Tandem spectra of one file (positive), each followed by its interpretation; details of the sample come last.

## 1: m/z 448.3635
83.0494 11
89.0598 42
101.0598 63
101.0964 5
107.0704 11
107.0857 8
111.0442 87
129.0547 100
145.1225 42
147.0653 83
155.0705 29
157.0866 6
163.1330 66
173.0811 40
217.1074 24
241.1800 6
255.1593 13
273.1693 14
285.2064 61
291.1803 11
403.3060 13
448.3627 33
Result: Tentatively 2-[2-(2-octanoyloxyethoxy)ethoxy]ethyl decanoate, CCCCCCCCCC(=O)OCCOCCOCCOC(=O)CCCCCCC or a related isomer (C24H46O6, [M+NH4]+). Retention 11.1 min.
Assigned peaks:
83.0494 = C5H7O+
101.0598 = C5H9O2+
101.0964 = C6H13O+
107.0704 = C4H11O3+
107.0857 = C8H11+
111.0442 = C6H7O2+
129.0547 = C6H9O3+
145.1225 = C8H17O2+
147.0653 = C6H11O4+
155.0705 = C8H11O3+
157.0866 = C8H13O3+
163.1330 = C8H19O3+
173.0811 = C8H13O4+
217.1074 = C10H17O5+
241.1800 = C14H25O3+
291.1803 = C14H27O6+
403.3060 = C22H43O6+ (C2H7N lost)
448.3627 = C24H50NO6+ precursor

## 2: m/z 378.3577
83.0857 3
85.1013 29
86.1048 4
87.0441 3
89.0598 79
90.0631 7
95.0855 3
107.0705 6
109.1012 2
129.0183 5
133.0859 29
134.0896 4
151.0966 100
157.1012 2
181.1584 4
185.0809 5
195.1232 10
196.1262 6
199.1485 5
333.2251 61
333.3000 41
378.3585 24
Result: Tentatively 2-[2-(2-pentadecoxyethoxy)ethoxy]ethanol, CCCCCCCCCCCCCCCOCCOCCOCCO or a related isomer (C21H44O4, [M+NH4]+). Retention 11.0 min.
Assigned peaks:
85.1013 = C6H13+
107.0705 = C4H11O3+
151.0966 = C6H15O4+
333.3000 = C19H41O4+ (C2H7N lost)
378.3585 = C21H48NO4+ precursor
Chance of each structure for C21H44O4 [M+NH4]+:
0.23 2-[2-(2-pentadecoxyethoxy)ethoxy]ethanol, CCCCCCCCCCCCCCCOCCOCCOCCO
0.77 none of these

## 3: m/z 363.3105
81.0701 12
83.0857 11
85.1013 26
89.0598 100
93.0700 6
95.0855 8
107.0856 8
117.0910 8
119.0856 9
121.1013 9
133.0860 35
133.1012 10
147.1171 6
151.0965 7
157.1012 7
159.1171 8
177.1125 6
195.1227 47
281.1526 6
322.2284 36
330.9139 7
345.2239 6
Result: Tentatively 3,6,9,12-Tetraoxatetracosan-1-ol, CCCCCCCCCCCCOCCOCCOCCOCCO or a related isomer (C20H42O5, [M+H]+). Likely class: Organooxygen compounds. Retention 10.9 min.
Assigned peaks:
81.0701 = C6H9+
83.0857 = C6H11+
85.1013 = C6H13+
93.0700 = C7H9+
95.0855 = C7H11+
107.0856 = C8H11+
117.0910 = C6H13O2+
119.0856 = C9H11+
121.1013 = C9H13+
133.1012 = C10H13+
147.1171 = C11H15+
151.0965 = C6H15O4+
159.1171 = C12H15+
195.1227 = C8H19O5+
Chance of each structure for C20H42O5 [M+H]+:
0.29 3,6,9,12-Tetraoxatetracosan-1-ol, CCCCCCCCCCCCOCCOCCOCCOCCO
0.03 2-[2-[2-[2-(3-methylundecoxy)ethoxy]ethoxy]ethoxy]ethanol, CCCCCCCCC(C)CCOCCOCCOCCOCCO
0.68 none of these

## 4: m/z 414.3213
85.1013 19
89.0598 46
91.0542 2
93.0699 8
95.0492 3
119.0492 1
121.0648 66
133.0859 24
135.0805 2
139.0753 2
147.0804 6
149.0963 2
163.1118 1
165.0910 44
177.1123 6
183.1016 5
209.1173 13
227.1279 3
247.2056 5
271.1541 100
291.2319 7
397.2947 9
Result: Ion C23H44NO5+, likely [M+NH4]+ of C23H40O5; structure open. Retention 10.8 min.
Assigned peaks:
85.1013 = C6H13+
93.0699 = C7H9+
121.0648 = C8H9O+
147.0804 = C10H11O+
165.0910 = C10H13O2+
183.1016 = C10H15O3+
209.1173 = C12H17O3+
271.1541 = C14H23O5+
397.2947 = C23H41O5+ (NH3 lost)
Chance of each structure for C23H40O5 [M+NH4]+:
0.30 CCCCCCC(C)(C)c1ccc(OCCOCCOCCOCCO)cc1
0.70 none of these

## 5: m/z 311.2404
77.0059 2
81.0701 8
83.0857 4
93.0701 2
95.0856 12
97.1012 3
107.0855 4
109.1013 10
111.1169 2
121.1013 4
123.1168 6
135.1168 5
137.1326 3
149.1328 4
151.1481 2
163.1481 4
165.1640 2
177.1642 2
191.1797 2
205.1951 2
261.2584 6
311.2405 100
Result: Small ions: 165.1640 C12H21+, 163.1481 C12H19+, 151.1481 C11H19+, 149.1328 C11H17+, 137.1326 C10H17+, 135.1168 C10H15+, 123.1168 C9H15+, 121.1013 C9H13+, 111.1169 C8H15+, 109.1013 C8H13+, 107.0855 C8H11+, 97.1012 C7H13+, 95.0856 C7H11+, 93.0701 C7H9+, 83.0857 C6H11+, 81.0701 C6H9+. Candidate ion formulas, none certain: C19H35OS+ (100% of fragment height). Retention 11.2 min.

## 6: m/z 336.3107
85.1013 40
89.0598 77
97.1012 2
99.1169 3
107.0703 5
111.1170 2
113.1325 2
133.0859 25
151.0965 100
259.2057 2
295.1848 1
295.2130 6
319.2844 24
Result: Likely Triethylene Glycol Monododecyl Ether, CCCCCCCCCCCCOCCOCCOCCO or a close isomer (C18H38O4, [M+NH4]+). Retention 10.8 min.
Assigned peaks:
85.1013 = C6H13+
107.0703 = C4H11O3+
151.0965 = C6H15O4+
319.2844 = C18H39O4+ (NH3 lost)
Chance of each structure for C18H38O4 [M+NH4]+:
0.72 Triethylene Glycol Monododecyl Ether, CCCCCCCCCCCCOCCOCCOCCO
0.06 2-[2-[2-(10-methylundecoxy)ethoxy]ethoxy]ethanol, CC(C)CCCCCCCCCOCCOCCOCCO
0.05 2-[2-[2-(3-methylundecoxy)ethoxy]ethoxy]ethanol, CCCCCCCCC(C)CCOCCOCCOCCO
0.04 2-[2-[2-(9-methylundecoxy)ethoxy]ethoxy]ethanol, CCC(C)CCCCCCCCOCCOCCOCCO
0.03 2-[2-[2-(5-methylundecoxy)ethoxy]ethoxy]ethanol, CCCCCCC(C)CCCCOCCOCCOCCO
0.10 none of these

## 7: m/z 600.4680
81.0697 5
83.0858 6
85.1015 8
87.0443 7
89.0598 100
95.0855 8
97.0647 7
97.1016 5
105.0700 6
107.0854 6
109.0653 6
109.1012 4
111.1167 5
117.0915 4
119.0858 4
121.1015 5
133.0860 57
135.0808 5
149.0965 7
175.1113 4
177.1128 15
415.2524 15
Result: Likely Polidocanol, CCCCCCCCCCCCOCCOCCOCCOCCOCCOCCOCCOCCOCCO or a close isomer (C30H62O10, [M+NH4]+). Likely class: Organooxygen compounds. Retention 11.0 min.
Assigned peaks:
81.0697 = C6H9+
83.0858 = C6H11+
85.1015 = C6H13+
87.0443 = C4H7O2+
89.0598 = C4H9O2+
95.0855 = C7H11+
97.0647 = C6H9O+
97.1016 = C7H13+
105.0700 = C8H9+
107.0854 = C8H11+
109.0653 = C7H9O+
109.1012 = C8H13+
111.1167 = C8H15+
117.0915 = C6H13O2+
119.0858 = C9H11+
121.1015 = C9H13+
133.0860 = C6H13O3+
135.0808 = C9H11O+
149.0965 = C10H13O+
177.1128 = C8H17O4+
Chance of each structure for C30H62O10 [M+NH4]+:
0.81 Polidocanol, CCCCCCCCCCCCOCCOCCOCCOCCOCCOCCOCCOCCOCCO
0.19 none of these

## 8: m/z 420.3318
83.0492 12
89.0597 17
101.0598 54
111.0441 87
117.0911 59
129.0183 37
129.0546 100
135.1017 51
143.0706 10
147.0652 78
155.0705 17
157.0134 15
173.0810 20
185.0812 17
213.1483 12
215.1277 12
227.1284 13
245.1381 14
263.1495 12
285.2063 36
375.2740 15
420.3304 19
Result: Likely Bis(2-butoxyethyl) decanedioate, CCCCOCCOC(=O)CCCCCCCCC(=O)OCCOCCCC or a close isomer (C22H42O6, [M+NH4]+). Retention 10.8 min.
Assigned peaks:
83.0492 = C5H7O+
101.0598 = C5H9O2+
111.0441 = C6H7O2+
117.0911 = C6H13O2+
129.0183 = C5H5O4+
129.0546 = C6H9O3+
135.1017 = C6H15O3+
143.0706 = C7H11O3+
147.0652 = C6H11O4+
155.0705 = C8H11O3+
173.0810 = C8H13O4+
185.0812 = C9H13O4+
213.1483 = C12H21O3+
215.1277 = C11H19O4+
227.1284 = C12H19O4+
263.1495 = C12H23O6+
375.2740 = C20H39O6+ (C2H7N lost)
420.3304 = C22H46NO6+ precursor

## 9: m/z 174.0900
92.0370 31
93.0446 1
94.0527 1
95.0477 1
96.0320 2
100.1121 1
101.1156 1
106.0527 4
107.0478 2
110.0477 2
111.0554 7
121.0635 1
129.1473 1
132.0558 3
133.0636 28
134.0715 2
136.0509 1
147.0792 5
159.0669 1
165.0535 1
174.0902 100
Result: Losses from the precursor: HCN to 147.0792. Small ions: 134.0715 C7H8N3+, 132.0558 C7H6N3+. Retention 11.2 min.

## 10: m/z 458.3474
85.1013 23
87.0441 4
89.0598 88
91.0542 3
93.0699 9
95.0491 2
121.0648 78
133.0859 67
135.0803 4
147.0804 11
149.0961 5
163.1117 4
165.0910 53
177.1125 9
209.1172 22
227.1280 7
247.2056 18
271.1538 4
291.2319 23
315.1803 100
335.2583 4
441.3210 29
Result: Tentatively CCCCCCCCCc1ccc(OCCOCCOCCOCCOCCO)cc1 or a related isomer (C25H44O6, [M+NH4]+). Retention 10.8 min.
Assigned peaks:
85.1013 = C6H13+
93.0699 = C7H9+
121.0648 = C8H9O+
147.0804 = C10H11O+
149.0961 = C10H13O+
165.0910 = C10H13O2+
209.1172 = C12H17O3+
227.1280 = C12H19O4+
247.2056 = C17H27O+
271.1538 = C14H23O5+
315.1803 = C16H27O6+
441.3210 = C25H45O6+ (NH3 lost)
Chance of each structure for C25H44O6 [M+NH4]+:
0.28 CCCCCCC(C)(C)c1ccc(OCCOCCOCCOCCOCCO)cc1
0.14 CCCCCCCCCc1ccc(OCCOCCOCCOCCOCCO)cc1
0.58 none of these

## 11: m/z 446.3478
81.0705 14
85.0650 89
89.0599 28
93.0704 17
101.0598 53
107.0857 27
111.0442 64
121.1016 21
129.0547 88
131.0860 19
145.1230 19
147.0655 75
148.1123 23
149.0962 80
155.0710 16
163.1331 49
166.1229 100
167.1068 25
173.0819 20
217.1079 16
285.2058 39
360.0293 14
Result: Tentative composition C24H48NO6+. Retention 11.2 min.
Assigned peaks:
81.0705 = C6H9+
85.0650 = C5H9O+
93.0704 = C7H9+
101.0598 = C5H9O2+
107.0857 = C8H11+
111.0442 = C6H7O2+
121.1016 = C9H13+
129.0547 = C6H9O3+
131.0860 = C10H11+
145.1230 = C8H17O2+
147.0655 = C6H11O4+
149.0962 = C10H13O+
155.0710 = C8H11O3+
163.1331 = C8H19O3+
166.1229 = C10H16NO+
167.1068 = C10H15O2+
173.0819 = C8H13O4+
217.1079 = C10H17O5+
285.2058 = C16H29O4+

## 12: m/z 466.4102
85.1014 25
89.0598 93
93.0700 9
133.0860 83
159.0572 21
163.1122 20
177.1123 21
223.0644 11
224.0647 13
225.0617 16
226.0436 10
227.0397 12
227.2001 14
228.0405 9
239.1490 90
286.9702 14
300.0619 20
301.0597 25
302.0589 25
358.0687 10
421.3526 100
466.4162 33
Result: Tentatively CCCCCCCCCCCCCCCOCCOCCOCCOCCOCCO or a related isomer (C25H52O6, [M+NH4]+). Retention 11.0 min.
Assigned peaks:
85.1014 = C6H13+
93.0700 = C7H9+
163.1122 = C11H15O+
227.2001 = C14H27O2+
239.1490 = C10H23O6+
421.3526 = C23H49O6+ (C2H7N lost)
Chance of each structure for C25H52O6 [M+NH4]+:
0.27 CCCCCCCCCCCCCCCOCCOCCOCCOCCOCCO
0.73 none of these

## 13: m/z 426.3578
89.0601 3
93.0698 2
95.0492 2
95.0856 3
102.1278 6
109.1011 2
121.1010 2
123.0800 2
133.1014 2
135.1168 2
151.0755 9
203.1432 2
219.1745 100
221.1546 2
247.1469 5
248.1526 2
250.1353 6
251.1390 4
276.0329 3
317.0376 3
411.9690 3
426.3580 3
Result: Ion C25H48NO4+, likely [M+NH4]+ of C25H44O4; structure open. Retention 11.0 min.
Assigned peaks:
151.0755 = C9H11O2+
219.1745 = C15H23O+
426.3580 = C25H48NO4+ precursor

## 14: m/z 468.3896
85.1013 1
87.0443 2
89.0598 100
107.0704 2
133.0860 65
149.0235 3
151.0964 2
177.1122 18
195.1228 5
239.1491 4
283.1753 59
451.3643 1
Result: Ion C24H54NO7+, likely [M+NH4]+ of C24H50O7; structure open. Likely class: Organooxygen compounds. Retention 10.9 min.
Assigned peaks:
195.1228 = C8H19O5+
239.1491 = C10H23O6+
283.1753 = C12H27O7+
Chance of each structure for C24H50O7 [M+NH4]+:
0.38 Hexaethylene glycol monododecyl ether, CCCCCCCCCCCCOCCOCCOCCOCCOCCOCCO
0.05 CCCCCCCCCCC(C)OCCOCCOCCOCCOCCOCCO (in silico)
0.57 none of these

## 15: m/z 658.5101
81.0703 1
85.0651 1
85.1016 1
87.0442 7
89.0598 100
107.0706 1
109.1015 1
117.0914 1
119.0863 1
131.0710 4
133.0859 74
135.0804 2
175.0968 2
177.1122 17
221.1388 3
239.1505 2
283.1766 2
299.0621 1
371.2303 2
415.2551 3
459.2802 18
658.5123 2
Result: Ion C33H72NO11+, likely [M+NH4]+ of C33H68O11; structure open. Retention 11.1 min.
Assigned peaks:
87.0442 = C4H7O2+
89.0598 = C4H9O2+
133.0859 = C6H13O3+
177.1122 = C8H17O4+
459.2802 = C20H43O11+
658.5123 = C33H72NO11+ precursor
Chance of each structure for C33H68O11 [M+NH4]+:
0.23 C13-Alcohol-10-ethoxylate, CCCCCCCCCCCCCOCCOCCOCCOCCOCCOCCOCCOCCOCCOCCO
0.20 CCCCCCCCCCCC(C)OCCOCCOCCOCCOCCOCCOCCOCCOCCOCCO
0.05 CC(C)CCCCCCCCCCOCCOCCOCCOCCOCCOCCOCCOCCOCCOCCO
0.52 none of these

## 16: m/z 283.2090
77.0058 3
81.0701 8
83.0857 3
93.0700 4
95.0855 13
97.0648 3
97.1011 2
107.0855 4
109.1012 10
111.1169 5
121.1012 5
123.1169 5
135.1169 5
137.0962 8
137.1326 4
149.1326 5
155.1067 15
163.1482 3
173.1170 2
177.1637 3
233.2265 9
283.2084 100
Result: Tentative composition C17H31OS+. Retention 10.8 min.
Assigned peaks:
77.0058 = C2H5OS+
81.0701 = C6H9+
83.0857 = C6H11+
93.0700 = C7H9+
95.0855 = C7H11+
97.0648 = C6H9O+
97.1011 = C7H13+
107.0855 = C8H11+
109.1012 = C8H13+
111.1169 = C8H15+
121.1012 = C9H13+
123.1169 = C9H15+
135.1169 = C10H15+
137.0962 = C9H13O+
137.1326 = C10H17+
149.1326 = C11H17+
163.1482 = C12H19+
177.1637 = C13H21+
233.2265 = C17H29+ (H2OS lost)
283.2084 = C17H31OS+ precursor

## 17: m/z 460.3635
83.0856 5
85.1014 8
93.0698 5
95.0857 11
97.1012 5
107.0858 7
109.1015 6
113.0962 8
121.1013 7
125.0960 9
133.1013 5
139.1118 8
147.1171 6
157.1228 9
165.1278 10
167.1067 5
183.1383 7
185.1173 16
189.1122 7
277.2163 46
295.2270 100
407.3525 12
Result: Tentative composition C25H50NO6+. This scan alone may not settle the call. Much of the strong signal is not assigned to this ion. Retention 11.2 min.

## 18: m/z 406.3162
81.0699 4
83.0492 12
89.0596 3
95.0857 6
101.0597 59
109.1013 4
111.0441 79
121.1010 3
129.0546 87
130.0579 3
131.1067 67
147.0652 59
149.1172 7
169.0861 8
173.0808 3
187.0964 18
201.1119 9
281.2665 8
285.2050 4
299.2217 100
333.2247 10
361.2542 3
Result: Ion C21H44NO6+, likely [M+NH4]+ of C21H40O6; structure open. Retention 11.0 min.
Assigned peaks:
81.0699 = C6H9+
83.0492 = C5H7O+
95.0857 = C7H11+
101.0597 = C5H9O2+
109.1013 = C8H13+
111.0441 = C6H7O2+
129.0546 = C6H9O3+
131.1067 = C7H15O2+
147.0652 = C6H11O4+
149.1172 = C7H17O3+
169.0861 = C9H13O3+
187.0964 = C9H15O4+
201.1119 = C10H17O4+

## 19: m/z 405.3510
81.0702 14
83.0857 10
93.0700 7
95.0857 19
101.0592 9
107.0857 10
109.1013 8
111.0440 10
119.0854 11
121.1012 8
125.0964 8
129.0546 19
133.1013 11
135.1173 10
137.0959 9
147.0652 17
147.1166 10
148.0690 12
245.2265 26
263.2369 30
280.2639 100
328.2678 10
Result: Small ions: 147.1166 C11H15+, 147.0652 C6H11O4+, 137.0959 C9H13O+, 135.1173 C10H15+, 133.1013 C10H13+, 129.0546 C6H9O3+, 125.0964 C8H13O+, 121.1012 C9H13+, 119.0854 C9H11+, 111.0440 C6H7O2+, 109.1013 C8H13+, 107.0857 C8H11+, 95.0857 C7H11+, 93.0700 C7H9+, 83.0857 C6H11+, 81.0702 C6H9+. Retention 11.1 min.

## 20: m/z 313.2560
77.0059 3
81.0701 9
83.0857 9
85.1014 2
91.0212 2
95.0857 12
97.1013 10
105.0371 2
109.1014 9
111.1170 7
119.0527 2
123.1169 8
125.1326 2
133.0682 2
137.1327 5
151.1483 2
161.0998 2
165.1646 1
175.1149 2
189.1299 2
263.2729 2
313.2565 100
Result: Tentative composition C19H37OS+. Retention 11.2 min.
Assigned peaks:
77.0059 = C2H5OS+
81.0701 = C6H9+
83.0857 = C6H11+
85.1014 = C6H13+
91.0212 = C3H7OS+
95.0857 = C7H11+
97.1013 = C7H13+
105.0371 = C4H9OS+
109.1014 = C8H13+
111.1170 = C8H15+
119.0527 = C5H11OS+
123.1169 = C9H15+
125.1326 = C9H17+
133.0682 = C6H13OS+
137.1327 = C10H17+
151.1483 = C11H19+
161.0998 = C8H17OS+
165.1646 = C12H21+
175.1149 = C9H19OS+
189.1299 = C10H21OS+
263.2729 = C19H35+ (H2OS lost)
313.2565 = C19H37OS+ precursor

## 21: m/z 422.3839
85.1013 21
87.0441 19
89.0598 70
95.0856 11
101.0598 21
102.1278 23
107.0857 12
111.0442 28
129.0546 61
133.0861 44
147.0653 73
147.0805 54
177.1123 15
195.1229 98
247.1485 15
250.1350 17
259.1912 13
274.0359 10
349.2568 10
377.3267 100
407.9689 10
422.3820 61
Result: Tentative composition C23H52NO5+. Retention 11.0 min.
Assigned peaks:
85.1013 = C6H13+
87.0441 = C4H7O2+
95.0856 = C7H11+
101.0598 = C5H9O2+
107.0857 = C8H11+
111.0442 = C6H7O2+
129.0546 = C6H9O3+
147.0653 = C6H11O4+
195.1229 = C8H19O5+
377.3267 = C21H45O5+ (C2H7N lost)
422.3820 = C23H52NO5+ precursor

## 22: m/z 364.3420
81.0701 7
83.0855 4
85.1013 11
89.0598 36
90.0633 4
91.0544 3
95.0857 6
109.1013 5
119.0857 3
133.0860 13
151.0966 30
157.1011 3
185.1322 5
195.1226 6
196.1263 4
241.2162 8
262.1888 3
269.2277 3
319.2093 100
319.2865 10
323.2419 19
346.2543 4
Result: Tentative composition C20H46NO4+. Retention 10.8 min.

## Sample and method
Source given for the study: environmental samples
Instrument: Q Exactive
Study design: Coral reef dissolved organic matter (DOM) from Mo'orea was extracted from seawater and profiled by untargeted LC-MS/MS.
Material: seawater DOM (PPL extract)
Setting: coral reef, Mo'orea
Method: Q Exactive LC-MS/MS, PPL extract
Project: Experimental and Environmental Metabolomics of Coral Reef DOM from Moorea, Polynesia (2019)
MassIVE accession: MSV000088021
